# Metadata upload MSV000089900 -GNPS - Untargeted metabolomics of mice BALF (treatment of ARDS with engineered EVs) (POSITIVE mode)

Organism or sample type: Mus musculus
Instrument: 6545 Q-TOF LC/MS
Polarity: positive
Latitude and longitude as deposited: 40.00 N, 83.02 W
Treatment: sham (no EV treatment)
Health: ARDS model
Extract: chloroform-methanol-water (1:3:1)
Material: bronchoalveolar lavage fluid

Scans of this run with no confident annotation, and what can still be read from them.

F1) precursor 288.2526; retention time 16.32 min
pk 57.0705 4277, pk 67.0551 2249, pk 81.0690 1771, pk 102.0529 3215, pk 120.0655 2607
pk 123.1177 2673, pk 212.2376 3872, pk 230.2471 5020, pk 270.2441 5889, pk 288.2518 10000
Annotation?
Ion formula C16H34NO3+; adduct and structure open.

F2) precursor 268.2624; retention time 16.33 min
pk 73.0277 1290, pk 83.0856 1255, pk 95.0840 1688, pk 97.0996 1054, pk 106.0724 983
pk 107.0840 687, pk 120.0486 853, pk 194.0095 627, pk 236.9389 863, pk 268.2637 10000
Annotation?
Ion formula probably C17H34NO+.

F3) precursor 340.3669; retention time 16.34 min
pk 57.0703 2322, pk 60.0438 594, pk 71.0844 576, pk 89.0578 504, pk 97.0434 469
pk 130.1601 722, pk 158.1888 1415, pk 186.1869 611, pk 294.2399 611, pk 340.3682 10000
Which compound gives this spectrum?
Ion formula probably C21H46N3+.

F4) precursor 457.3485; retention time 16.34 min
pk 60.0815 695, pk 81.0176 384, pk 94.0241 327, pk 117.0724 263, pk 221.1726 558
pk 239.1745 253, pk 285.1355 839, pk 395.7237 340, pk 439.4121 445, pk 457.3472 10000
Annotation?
Ion formula probably C24H50NaO6+. This ion alone may not settle the call.

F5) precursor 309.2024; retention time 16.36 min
pk 111.0403 653 (C4H8NaO2+), pk 181.0889 339, pk 194.1475 347, pk 221.1514 1058, pk 291.1917 1838 (C16H28NaO3+ (loss of H2O))
pk 291.2385 95, pk 309.2023 10000 (precursor)
Best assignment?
Tentatively 2,2,4-Trimethyl-1,3-pentadienol diisobutyrate, CC(C)C(=O)OCC(C)(C)C(OC(=O)C(C)C)C(C)C (C16H30O4, [M+Na]+). Estimated probability 0.53.
Structure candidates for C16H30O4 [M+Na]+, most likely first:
- 2,2,4-Trimethyl-1,3-pentadienol diisobutyrate, CC(C)C(=O)OCC(C)(C)C(OC(=O)C(C)C)C(C)C 53%
- something else 47%

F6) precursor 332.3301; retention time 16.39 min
pk 58.0634 1375, pk 82.9441 220, pk 91.0542 2788 (C7H7+), pk 125.0565 176, pk 205.9513 196
pk 236.9072 384, pk 240.2679 2080 (C16H34N+ (loss of C7H8)), pk 270.2405 160, pk 279.2319 134, pk 332.3314 10000 (precursor)
What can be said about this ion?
[M]+ of C23H42N; a weak lead is Benzyl-dimethyl-tetradecylammonium, CCCCCCCCCCCCCC[N+](C)(C)Cc1ccccc1 or something close to it. Likely class: Benzene and substituted derivatives. A better scan would help confirm this. Estimated probability 0.54.
Structure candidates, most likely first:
- Benzyl-dimethyl-tetradecylammonium, CCCCCCCCCCCCCC[N+](C)(C)Cc1ccccc1 as [M]+ 54%
- N-benzylhexadecan-1-amine, CCCCCCCCCCCCCCCCNCc1ccccc1 as [M+H]+ 4%
- Piptamine(antibiotic), CCCCCCCCCCCCCCCN(C)Cc1ccccc1 as [M+H]+ 4%
- something else 38%

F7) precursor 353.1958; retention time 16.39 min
pk 57.0697 1241 (C4H9+), pk 61.0280 667 (C2H5O2+), pk 69.0335 891 (C4H5O+), pk 85.0661 1004, pk 103.0382 660 (C4H7O3+)
pk 111.0827 1675, pk 129.0526 1373, pk 147.0794 10000 (C10H11O+), pk 153.0898 1350 (C9H13O2+), pk 165.0912 1127 (C10H13O2+)
Which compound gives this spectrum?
C19H29O6+; most likely C19H28O6 as [M+H]+. No structure assigned. Estimated probability 0.86.

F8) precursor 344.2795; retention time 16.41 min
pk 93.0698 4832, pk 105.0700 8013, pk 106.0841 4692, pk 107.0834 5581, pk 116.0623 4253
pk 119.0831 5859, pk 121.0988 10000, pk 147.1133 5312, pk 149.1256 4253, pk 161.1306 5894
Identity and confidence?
Ion formula probably C19H38NO4+. Much of the strong signal is not assigned to this ion.

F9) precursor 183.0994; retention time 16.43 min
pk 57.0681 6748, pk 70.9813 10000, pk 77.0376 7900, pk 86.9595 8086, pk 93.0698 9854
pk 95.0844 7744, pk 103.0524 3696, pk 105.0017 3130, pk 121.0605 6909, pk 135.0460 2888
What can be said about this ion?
No confident match or formula.

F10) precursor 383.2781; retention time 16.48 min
pk 147.0823 103, pk 165.0868 130, pk 177.1098 85, pk 266.1026 153, pk 271.1526 1851 (C14H23O5+)
pk 309.8352 153, pk 355.2419 86, pk 365.1590 91, pk 367.1952 252, pk 383.2778 10000 (precursor)
What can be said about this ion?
Ion formula probably C22H39O5+. Estimated probability 0.79.

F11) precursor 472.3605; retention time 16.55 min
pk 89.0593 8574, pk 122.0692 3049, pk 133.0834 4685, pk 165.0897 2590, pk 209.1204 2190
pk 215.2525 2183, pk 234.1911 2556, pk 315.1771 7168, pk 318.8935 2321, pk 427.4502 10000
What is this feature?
Not annotated.

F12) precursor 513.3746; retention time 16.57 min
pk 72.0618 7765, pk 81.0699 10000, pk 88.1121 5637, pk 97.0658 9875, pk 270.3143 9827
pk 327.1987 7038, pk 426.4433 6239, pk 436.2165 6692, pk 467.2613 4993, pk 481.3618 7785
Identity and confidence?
Unassigned.

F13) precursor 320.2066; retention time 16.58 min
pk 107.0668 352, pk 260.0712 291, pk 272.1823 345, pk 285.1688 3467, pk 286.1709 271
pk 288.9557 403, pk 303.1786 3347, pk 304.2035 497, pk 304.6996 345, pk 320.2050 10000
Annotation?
Mass differences fit NH3 to 303.1786, H2O + NH3 to 285.1688. Candidate ion formulas, none certain: C15H30NO6+, score 0.72. Under C15H30NO6+: fragments: 303.1786 C15H27O6+, 285.1688 C15H25O5+.

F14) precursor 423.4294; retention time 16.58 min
pk 57.0692 1318 (C4H9+), pk 58.0653 1175 (C3H8N+), pk 84.0790 558, pk 85.1011 703 (C6H13+), pk 130.1593 4526 (C8H20N+)
pk 133.0827 807, pk 137.0611 631, pk 214.2540 603, pk 268.3015 4055, pk 423.4286 10000 (precursor)
Identity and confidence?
Ion formula probably C27H55N2O+. Estimated probability 0.57.
Structure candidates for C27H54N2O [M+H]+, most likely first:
- N-(2,2,6,6-tetramethylpiperidin-4-yl)octadecanamide, CCCCCCCCCCCCCCCCCC(=O)NC1CC(C)(C)NC(C)(C)C1 38%
- something else 62%

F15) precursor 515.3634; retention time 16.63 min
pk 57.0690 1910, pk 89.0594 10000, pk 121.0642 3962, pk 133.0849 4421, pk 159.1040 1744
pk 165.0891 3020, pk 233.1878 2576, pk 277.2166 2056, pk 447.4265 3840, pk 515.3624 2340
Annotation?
Ion formula probably C32H52O3P+.

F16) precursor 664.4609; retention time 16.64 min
pk 57.0698 7646 (C4H9+), pk 89.0598 6250 (C4H9O2+), pk 133.0858 10000 (C6H13O3+), pk 165.0914 3496, pk 177.1113 4248 (C8H17O4+)
pk 221.1353 2634, pk 277.2152 5425 (C18H29O2+), pk 321.2413 2708 (C20H33O3+), pk 647.4382 2764, pk 664.4688 4507
Best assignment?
C34H66NO11+; most likely C34H62O11 as [M+NH4]+. No structure assigned. A better scan would help confirm this. Estimated probability 0.78.
Structure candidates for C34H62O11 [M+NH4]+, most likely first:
- Oxtoxynol-10, CC(C)(C)CC(C)(C)c1ccc(OCCOCCOCCOCCOCCOCCOCCOCCOCCOCCO)cc1 33%
- CCCCCC(C)(C)c1ccc(OCCOCCOCCOCCOCCOCCOCCOCCOCCOCCO)cc1 3%
- something else 64%

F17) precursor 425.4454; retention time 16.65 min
pk 57.0695 375 (C4H9+), pk 71.0847 243 (C5H11+), pk 85.1012 127 (C6H13+), pk 186.2217 1265 (C12H28N+), pk 187.2197 73
pk 214.2519 1249 (C14H32N+), pk 215.2575 71, pk 425.4453 10000 (precursor)
What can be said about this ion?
[M+H]+ of C27H56N2O; probably 1-dodecyl-3-tetradecylurea, CCCCCCCCCCCCCCNC(=O)NCCCCCCCCCCCC or a near isomer. Likely class: Organic carbonic acids and derivatives. Estimated probability 0.74.
Structure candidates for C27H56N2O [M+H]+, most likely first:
- 1-dodecyl-3-tetradecylurea, CCCCCCCCCCCCCCNC(=O)NCCCCCCCCCCCC 74%
- something else 26%

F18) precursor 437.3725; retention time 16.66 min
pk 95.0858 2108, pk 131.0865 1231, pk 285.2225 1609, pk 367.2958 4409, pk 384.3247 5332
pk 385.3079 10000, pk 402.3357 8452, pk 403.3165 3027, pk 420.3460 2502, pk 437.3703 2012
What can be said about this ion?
Mass differences fit NH3 to 420.3460, H2O + NH3 to 402.3357. Candidate ion formulas, none certain: C26H49N2O3+, score 0.91. If right, neutral C26H48N2O3, [M+H]+. Under C26H49N2O3+: assigned ions: 420.3460 C26H46NO3+, 402.3357 C26H44NO2+, 384.3247 C26H42NO+, 367.2958 C21H39N2O3+, 95.0858 C7H11+.

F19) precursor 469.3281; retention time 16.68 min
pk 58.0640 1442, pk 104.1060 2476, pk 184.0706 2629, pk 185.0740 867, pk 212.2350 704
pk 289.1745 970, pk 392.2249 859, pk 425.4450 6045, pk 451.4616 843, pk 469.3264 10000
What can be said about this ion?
No confident match or formula.

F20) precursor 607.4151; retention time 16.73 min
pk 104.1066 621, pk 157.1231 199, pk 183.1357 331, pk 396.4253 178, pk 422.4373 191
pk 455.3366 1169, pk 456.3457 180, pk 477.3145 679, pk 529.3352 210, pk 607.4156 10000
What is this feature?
Ion formula probably C33H60NaO8+.

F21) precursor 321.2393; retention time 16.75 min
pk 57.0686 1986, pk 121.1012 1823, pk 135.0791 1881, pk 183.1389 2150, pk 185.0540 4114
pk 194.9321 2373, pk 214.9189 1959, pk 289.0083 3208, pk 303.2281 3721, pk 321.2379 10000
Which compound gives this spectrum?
Ion formula probably C18H34NaO3+. This ion alone may not settle the call.

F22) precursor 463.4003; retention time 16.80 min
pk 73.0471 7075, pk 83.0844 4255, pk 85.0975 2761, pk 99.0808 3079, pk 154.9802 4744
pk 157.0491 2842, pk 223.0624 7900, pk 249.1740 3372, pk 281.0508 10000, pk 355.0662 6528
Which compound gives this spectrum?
Unknown.

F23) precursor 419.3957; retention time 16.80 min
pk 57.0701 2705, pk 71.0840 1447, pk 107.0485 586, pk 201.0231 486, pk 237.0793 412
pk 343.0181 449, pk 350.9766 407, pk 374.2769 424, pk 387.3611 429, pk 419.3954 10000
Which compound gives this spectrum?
Ion formula C25H52N2NaO+; adduct and structure open. This ion alone may not settle the call.

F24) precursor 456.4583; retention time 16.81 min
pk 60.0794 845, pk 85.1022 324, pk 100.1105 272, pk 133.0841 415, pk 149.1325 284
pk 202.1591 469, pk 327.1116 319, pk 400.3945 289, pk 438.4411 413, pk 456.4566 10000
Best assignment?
Mass differences fit C4H8 to 400.3945.

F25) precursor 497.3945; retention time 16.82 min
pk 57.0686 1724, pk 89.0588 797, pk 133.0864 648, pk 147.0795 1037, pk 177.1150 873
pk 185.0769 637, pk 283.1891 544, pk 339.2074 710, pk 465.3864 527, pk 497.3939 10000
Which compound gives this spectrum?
Unknown.

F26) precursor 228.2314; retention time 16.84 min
pk 55.0544 759 (C4H7+), pk 57.0711 1606, pk 60.0443 5596 (C2H6NO+), pk 85.0972 173, pk 98.1037 350
pk 196.1314 308, pk 228.2320 10000 (precursor)
Identity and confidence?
C14H30NO+; most likely C14H29NO as [M+H]+. No structure assigned. Estimated probability 0.89.
Structure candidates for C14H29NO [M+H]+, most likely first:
- N-dodecylacetamide, CCCCCCCCCCCCNC(C)=O 48%
- something else 52%

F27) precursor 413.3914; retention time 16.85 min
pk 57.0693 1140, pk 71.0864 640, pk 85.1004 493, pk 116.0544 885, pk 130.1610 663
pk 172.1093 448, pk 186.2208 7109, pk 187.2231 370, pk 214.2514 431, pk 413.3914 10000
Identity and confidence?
Unassigned.

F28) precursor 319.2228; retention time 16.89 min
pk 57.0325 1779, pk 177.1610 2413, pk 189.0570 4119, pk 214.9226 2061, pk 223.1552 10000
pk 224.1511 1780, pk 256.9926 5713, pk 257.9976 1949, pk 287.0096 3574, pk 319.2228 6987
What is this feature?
Ion formula probably C18H32NaO3+. This ion alone may not settle the call. Much of the strong signal is not assigned to this ion.

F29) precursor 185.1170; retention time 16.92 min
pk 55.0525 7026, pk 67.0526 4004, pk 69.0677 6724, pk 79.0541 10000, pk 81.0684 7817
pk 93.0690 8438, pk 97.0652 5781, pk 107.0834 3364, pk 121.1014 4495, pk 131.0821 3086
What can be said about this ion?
Ion formula probably C10H17O3+. The call may need more than this one scan.

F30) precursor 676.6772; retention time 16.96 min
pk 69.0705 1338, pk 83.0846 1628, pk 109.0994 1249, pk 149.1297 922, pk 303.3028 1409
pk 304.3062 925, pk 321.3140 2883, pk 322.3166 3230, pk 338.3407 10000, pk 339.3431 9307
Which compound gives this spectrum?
Unknown.

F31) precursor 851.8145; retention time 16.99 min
pk 425.4449 10000 (C27H57N2O+), pk 426.4488 5684, pk 427.4513 2476
Annotation?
Ion formula probably C53H107N2O5+. Estimated probability 0.51.

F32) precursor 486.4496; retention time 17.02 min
pk 57.0704 356, pk 60.0808 10000 (C3H10N+), pk 85.1008 345, pk 133.0999 739 (C10H13+), pk 159.0251 325
pk 256.2610 1271 (C16H34NO+), pk 257.2665 739, pk 486.4493 1390 (precursor)
What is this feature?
Ion formula probably C29H60NO4+. Estimated probability 0.59.

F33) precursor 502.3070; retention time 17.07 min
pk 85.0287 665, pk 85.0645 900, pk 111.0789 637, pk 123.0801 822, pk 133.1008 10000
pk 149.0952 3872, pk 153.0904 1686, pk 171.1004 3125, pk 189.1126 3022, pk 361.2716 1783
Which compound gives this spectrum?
No confident match or formula.

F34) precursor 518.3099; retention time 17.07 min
pk 111.0801 418 (C7H11O+), pk 294.0157 322, pk 317.1703 558, pk 353.1957 2255 (C19H29O6+), pk 450.3618 1750
pk 483.2735 879 (C29H39O6+ (loss of H2O + NH3)), pk 501.2825 8853 (C29H41O7+ (loss of NH3)), pk 502.2863 915, pk 502.8811 461, pk 518.3111 10000 (precursor)
Annotation?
Ion formula probably C29H44NO7+. Estimated probability 0.57.
